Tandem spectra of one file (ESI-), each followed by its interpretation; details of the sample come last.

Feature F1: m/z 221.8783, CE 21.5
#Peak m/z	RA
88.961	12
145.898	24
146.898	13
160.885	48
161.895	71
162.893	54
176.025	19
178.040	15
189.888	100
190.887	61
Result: Reads as inorganic or metal-containing ion. Retention 20.6 min.

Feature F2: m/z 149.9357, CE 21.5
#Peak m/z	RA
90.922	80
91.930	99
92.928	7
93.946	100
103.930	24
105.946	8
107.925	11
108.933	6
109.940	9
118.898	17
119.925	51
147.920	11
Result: Reads as inorganic or metal-containing ion. Retention 20.7 min.

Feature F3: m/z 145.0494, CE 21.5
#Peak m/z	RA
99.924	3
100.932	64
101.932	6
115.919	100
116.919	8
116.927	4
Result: Reads as inorganic or metal-containing ion. The spectrum may be mixed. Retention 20.6 min.

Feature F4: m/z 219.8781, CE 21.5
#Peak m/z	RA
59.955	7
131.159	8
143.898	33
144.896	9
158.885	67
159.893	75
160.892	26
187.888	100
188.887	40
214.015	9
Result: Reads as inorganic or metal-containing ion. Retention 20.6 min.

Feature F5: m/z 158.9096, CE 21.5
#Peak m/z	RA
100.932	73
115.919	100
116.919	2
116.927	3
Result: Reads as inorganic or metal-containing ion. The spectrum may be mixed. Retention 20.7 min.

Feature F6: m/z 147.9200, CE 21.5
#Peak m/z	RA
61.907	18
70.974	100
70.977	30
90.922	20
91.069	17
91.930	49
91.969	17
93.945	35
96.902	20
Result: Reads as inorganic or metal-containing ion. Retention 20.6 min.

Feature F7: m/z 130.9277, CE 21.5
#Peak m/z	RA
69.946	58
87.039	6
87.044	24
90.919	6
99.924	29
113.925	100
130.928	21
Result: Reads as inorganic or metal-containing ion. Retention 20.6 min.

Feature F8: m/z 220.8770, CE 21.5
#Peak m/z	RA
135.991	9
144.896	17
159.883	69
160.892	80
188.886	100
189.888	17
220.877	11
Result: Reads as inorganic or metal-containing ion. Retention 20.6 min.

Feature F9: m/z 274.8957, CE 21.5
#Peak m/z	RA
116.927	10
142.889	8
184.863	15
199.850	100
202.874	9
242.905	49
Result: Reads as inorganic or metal-containing ion. Retention 20.6 min.

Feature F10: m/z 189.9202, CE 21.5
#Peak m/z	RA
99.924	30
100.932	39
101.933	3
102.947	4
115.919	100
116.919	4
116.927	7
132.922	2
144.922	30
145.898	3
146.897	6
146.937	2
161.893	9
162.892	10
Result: Reads as inorganic or metal-containing ion. Retention 20.7 min.

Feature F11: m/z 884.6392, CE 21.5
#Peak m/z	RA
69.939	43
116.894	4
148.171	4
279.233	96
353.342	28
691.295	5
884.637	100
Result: Likely the lipid PS 43:2 (C49H92NO10P, [M-H]-). This scan alone may not settle the call. Retention 20.6 min.
Peak assignments: m/z 884.637 C49H91NO10P- precursor; m/z 353.342 C23H45O2-; m/z 279.233 C18H31O2-

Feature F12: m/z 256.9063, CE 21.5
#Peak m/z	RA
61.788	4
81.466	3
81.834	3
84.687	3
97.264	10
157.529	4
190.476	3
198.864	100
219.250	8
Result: Reads as inorganic or metal-containing ion. This scan alone may not settle the call. Retention 20.6 min.

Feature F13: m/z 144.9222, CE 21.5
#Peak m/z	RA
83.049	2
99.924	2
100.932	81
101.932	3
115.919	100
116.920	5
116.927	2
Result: Reads as inorganic or metal-containing ion. Retention 20.6 min.

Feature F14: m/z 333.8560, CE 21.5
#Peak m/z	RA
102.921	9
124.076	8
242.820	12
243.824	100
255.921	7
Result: Reads as inorganic or metal-containing ion. Retention 20.6 min.

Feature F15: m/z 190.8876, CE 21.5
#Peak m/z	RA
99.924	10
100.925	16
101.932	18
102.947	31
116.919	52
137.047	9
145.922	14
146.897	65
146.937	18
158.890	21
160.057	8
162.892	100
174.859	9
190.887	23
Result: Reads as inorganic or metal-containing ion. The spectrum may be mixed. Retention 20.6 min.

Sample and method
Organism: Solanum lycopersicum
Acquired on: Thermo Q Exactive Plus Orbitrap
Run details: method: C30 reversed phase, negative mode; extract: isopropanol/chloroform/methanol lipid extraction; treatment: hypoxia (48 h waterlogging); material: roots; strain: Moneymaker; chromatography: Reversed phase; Thermo Accucore C30 (150 x 2.1mm,2.6um)
Study: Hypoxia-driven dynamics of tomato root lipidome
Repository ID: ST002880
